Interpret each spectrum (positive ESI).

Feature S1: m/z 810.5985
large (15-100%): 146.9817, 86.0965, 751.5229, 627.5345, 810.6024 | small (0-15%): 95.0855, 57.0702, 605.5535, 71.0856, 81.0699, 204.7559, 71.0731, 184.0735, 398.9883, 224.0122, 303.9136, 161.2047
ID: Low-mass fragments fit 95.0855 C7H11+, 86.0965 C5H12N+, 81.0699 C6H9+, 71.0856 C5H11+, 57.0702 C4H9+. RT = 21.9 min

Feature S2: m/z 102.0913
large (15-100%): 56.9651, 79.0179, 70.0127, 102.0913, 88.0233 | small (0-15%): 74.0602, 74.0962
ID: Tentative composition C5H12NO+. The call may need more than this one scan. Some main peaks are unassigned, so the spectrum may be mixed. RT = 21.6 min

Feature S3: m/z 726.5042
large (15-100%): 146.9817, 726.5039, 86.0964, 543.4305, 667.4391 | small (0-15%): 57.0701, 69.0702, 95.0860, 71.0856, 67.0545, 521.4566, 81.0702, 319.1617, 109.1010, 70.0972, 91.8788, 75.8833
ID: Probably PC 30:1, C38H74NO8P, as [M+Na]+. (p = 0.88). RT = 21.9 min.
Peaks: 726.5039: C38H74NNaO8P+ (precursor) | 521.4566: C33H61O4+ | 146.9817: C2H5NaO4P+ | 109.1010: C8H13+ | 95.0860: C7H11+ | 86.0964: C5H12N+ | 81.0702: C6H9+ | 71.0856: C5H11+ | 69.0702: C5H9+ | 67.0545: C5H7+ | 57.0701: C4H9+

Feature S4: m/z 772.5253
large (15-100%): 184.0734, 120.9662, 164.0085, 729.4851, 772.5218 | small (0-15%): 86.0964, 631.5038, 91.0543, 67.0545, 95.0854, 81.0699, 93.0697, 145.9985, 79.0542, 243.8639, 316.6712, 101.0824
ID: Low-mass fragments fit 95.0854 C7H11+, 93.0697 C7H9+, 91.0543 C7H7+, 86.0964 C5H12N+, 81.0699 C6H9+, 79.0542 C6H7+, 67.0545 C5H7+. RT = 21.9 min

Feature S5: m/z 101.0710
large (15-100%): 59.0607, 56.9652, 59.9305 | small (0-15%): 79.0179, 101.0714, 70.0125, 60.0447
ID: Ion C4H9N2O+, likely [M+H]+ of C4H8N2O; structure open. (p = 0.73). RT = 21.2 min.
Peaks: 101.0714: C4H9N2O+ (precursor) | 60.0447: C2H6NO+ (C2H3N lost) | 59.0607: C2H7N2+ (C2H2O lost)

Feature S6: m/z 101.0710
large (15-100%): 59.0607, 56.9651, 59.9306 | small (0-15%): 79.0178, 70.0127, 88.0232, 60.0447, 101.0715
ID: Ion C4H9N2O+, likely [M+H]+ of C4H8N2O; structure open. (p = 0.73). RT = 21.6 min.
Peaks: 101.0715: C4H9N2O+ (precursor) | 60.0447: C2H6NO+ (C2H3N lost) | 59.0607: C2H7N2+ (C2H2O lost)

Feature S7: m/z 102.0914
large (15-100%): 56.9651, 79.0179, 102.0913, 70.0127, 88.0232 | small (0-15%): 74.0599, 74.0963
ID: Tentative composition C5H12NO+. The call may need more than this one scan. Some main peaks are unassigned, so the spectrum may be mixed. RT = 21.3 min

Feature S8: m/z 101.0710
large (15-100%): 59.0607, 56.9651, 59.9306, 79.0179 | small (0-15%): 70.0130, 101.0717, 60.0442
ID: Ion C4H9N2O+, likely [M+H]+ of C4H8N2O; structure open. (p = 0.73). RT = 21.3 min.
Peaks: 101.0717: C4H9N2O+ (precursor) | 60.0442: C2H6NO+ (C2H3N lost) | 59.0607: C2H7N2+ (C2H2O lost)

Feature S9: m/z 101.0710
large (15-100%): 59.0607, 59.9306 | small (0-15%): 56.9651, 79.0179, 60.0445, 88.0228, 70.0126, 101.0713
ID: Ion C4H9N2O+, likely [M+H]+ of C4H8N2O; structure open. (p = 0.73). RT = 21.5 min.
Peaks: 101.0713: C4H9N2O+ (precursor) | 60.0445: C2H6NO+ (C2H3N lost) | 59.0607: C2H7N2+ (C2H2O lost)

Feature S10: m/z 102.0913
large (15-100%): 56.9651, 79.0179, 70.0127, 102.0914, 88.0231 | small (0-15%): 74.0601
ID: Tentative composition C5H12NO+. The call may need more than this one scan. Some main peaks are unassigned, so the spectrum may be mixed. RT = 21.5 min

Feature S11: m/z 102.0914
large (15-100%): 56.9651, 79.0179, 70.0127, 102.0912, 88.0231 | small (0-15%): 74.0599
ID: Ion formula C5H12NO+; adduct and structure open. May be an in-source fragment. Some main peaks are unassigned, so the spectrum may be mixed. RT = 21.8 min

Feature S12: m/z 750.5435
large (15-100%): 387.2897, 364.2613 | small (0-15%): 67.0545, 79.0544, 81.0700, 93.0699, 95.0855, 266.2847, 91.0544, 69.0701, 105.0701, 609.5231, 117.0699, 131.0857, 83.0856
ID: Ion C43H77NO7P+, likely [M+H]+ of C43H76NO7P; structure open. (p = 0.98). RT = 21.5 min.
Peaks: 387.2897: C25H39O3+ | 364.2613: C18H39NO4P+ | 266.2847: C18H36N+ | 131.0857: C10H11+ | 117.0699: C9H9+ | 105.0701: C8H9+ | 95.0855: C7H11+ | 93.0699: C7H9+ | 91.0544: C7H7+ | 83.0856: C6H11+ | 81.0700: C6H9+ | 79.0544: C6H7+ | 69.0701: C5H9+ | 67.0545: C5H7+

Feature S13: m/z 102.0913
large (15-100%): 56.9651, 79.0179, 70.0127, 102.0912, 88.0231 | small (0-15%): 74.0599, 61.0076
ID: Tentative composition C5H12NO+. The call may need more than this one scan. Some main peaks are unassigned, so the spectrum may be mixed. RT = 21.6 min

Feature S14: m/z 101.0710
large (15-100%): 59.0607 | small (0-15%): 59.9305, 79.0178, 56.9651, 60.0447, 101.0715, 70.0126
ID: Ion C4H9N2O+, likely [M+H]+ of C4H8N2O; structure open. (p = 0.73). RT = 21.8 min.
Peaks: 101.0715: C4H9N2O+ (precursor) | 60.0447: C2H6NO+ (C2H3N lost) | 59.0607: C2H7N2+ (C2H2O lost)

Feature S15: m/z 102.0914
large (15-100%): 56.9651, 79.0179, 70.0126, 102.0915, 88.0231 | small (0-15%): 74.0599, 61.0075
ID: Tentative composition C5H12NO+. The call may need more than this one scan. Some main peaks are unassigned, so the spectrum may be mixed. RT = 21.9 min

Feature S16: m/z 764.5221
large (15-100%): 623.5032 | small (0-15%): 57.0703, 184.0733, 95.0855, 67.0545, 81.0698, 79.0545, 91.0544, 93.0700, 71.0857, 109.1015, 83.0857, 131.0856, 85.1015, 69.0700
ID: Ion formula C43H75NO8P+; adduct and structure open. This scan alone may not settle the call. (p = 0.94). RT = 21.4 min.
Peaks: 623.5032: C41H67O4+ (C2H8NO4P lost) | 184.0733: C5H15NO4P+ | 131.0856: C10H11+ | 109.1015: C8H13+ | 95.0855: C7H11+ | 93.0700: C7H9+ | 91.0544: C7H7+ | 85.1015: C6H13+ | 83.0857: C6H11+ | 81.0698: C6H9+ | 79.0545: C6H7+ | 71.0857: C5H11+ | 69.0700: C5H9+ | 67.0545: C5H7+ | 57.0703: C4H9+

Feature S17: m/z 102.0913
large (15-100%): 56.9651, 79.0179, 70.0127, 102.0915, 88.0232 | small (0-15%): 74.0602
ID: Tentative composition C5H12NO+. The call may need more than this one scan. Some main peaks are unassigned, so the spectrum may be mixed. RT = 21.3 min

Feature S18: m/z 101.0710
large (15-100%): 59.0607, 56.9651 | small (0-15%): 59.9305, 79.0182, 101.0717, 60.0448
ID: Ion C4H9N2O+, likely [M+H]+ of C4H8N2O; structure open. (p = 0.73). RT = 21.7 min.
Peaks: 101.0717: C4H9N2O+ (precursor) | 60.0448: C2H6NO+ (C2H3N lost) | 59.0607: C2H7N2+ (C2H2O lost)

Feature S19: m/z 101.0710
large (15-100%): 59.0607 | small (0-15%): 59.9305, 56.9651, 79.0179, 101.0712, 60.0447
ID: Ion C4H9N2O+, likely [M+H]+ of C4H8N2O; structure open. (p = 0.73). RT = 21.6 min.
Peaks: 101.0712: C4H9N2O+ (precursor) | 60.0447: C2H6NO+ (C2H3N lost) | 59.0607: C2H7N2+ (C2H2O lost)

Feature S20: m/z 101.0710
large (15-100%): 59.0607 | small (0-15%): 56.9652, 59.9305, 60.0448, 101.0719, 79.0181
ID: Ion C4H9N2O+, likely [M+H]+ of C4H8N2O; structure open. (p = 0.80). RT = 21.4 min.
Ranked candidates for C4H8N2O [M+H]+: N-(1-aminoethylidene)acetamide, CC(=O)N=C(C)N 0.10 | N-(methyliminomethyl)acetamide, CN=CNC(C)=O 0.05 | not listed 0.85
Peaks: 101.0719: C4H9N2O+ (precursor) | 60.0448: C2H6NO+ (C2H3N lost) | 59.0607: C2H7N2+ (C2H2O lost)

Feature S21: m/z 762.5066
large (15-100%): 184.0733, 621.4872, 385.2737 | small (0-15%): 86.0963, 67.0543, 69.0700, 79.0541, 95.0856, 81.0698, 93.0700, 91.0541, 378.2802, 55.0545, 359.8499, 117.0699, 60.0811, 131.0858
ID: Tentative composition C43H73NO8P+. (p = 0.86). RT = 21.5 min.
Peaks: 621.4872: C41H65O4+ (C2H8NO4P lost) | 385.2737: C25H37O3+ | 378.2802: C26H36NO+ | 184.0733: C5H15NO4P+ | 131.0858: C10H11+ | 117.0699: C9H9+ | 95.0856: C7H11+ | 93.0700: C7H9+ | 91.0541: C7H7+ | 86.0963: C5H12N+ | 81.0698: C6H9+ | 79.0541: C6H7+ | 69.0700: C5H9+ | 67.0543: C5H7+ | 60.0811: C3H10N+ | 55.0545: C4H7+

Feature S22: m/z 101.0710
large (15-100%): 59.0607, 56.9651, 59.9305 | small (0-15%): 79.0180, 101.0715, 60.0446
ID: Ion C4H9N2O+, likely [M+H]+ of C4H8N2O; structure open. (p = 0.73). RT = 21.9 min.
Peaks: 101.0715: C4H9N2O+ (precursor) | 60.0446: C2H6NO+ (C2H3N lost) | 59.0607: C2H7N2+ (C2H2O lost)

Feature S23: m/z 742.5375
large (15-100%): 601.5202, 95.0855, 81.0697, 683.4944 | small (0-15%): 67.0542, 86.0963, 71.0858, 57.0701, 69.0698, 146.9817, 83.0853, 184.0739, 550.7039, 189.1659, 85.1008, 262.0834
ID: Tentative composition C41H77NO8P+. (p = 0.82). RT = 21.7 min.
Peaks: 601.5202: C39H69O4+ (C2H8NO4P lost) | 262.0834: C10H17NO5P+ | 184.0739: C5H15NO4P+ | 95.0855: C7H11+ | 86.0963: C5H12N+ | 85.1008: C6H13+ | 83.0853: C6H11+ | 81.0697: C6H9+ | 71.0858: C5H11+ | 69.0698: C5H9+ | 67.0542: C5H7+ | 57.0701: C4H9+

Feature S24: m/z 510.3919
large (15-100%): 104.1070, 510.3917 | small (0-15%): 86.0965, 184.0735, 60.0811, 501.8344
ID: Probably LPC O-18:0, C26H56NO6P, as [M+H]+. (p = 0.74). RT = 21.4 min.
Peaks: 510.3917: C26H57NO6P+ (precursor) | 184.0735: C5H15NO4P+ | 104.1070: C5H14NO+ | 86.0965: C5H12N+ | 60.0811: C3H10N+

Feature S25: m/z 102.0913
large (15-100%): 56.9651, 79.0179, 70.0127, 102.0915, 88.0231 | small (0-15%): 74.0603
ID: Tentative composition C5H12NO+. The call may need more than this one scan. Some main peaks are unassigned, so the spectrum may be mixed. RT = 21.4 min

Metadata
Mass spectrometer: Q Exactive HF
Preparation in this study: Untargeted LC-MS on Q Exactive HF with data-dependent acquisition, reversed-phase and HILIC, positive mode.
Run type: pooled QC
Method: reversed-phase LC, positive mode, DDA
Data set: Metabolomics Workbench ST001429 - GNPS MYC regulates ribosome biogenesis and mitochondrial gene expression programs through its interaction with Host Cell Factor-1
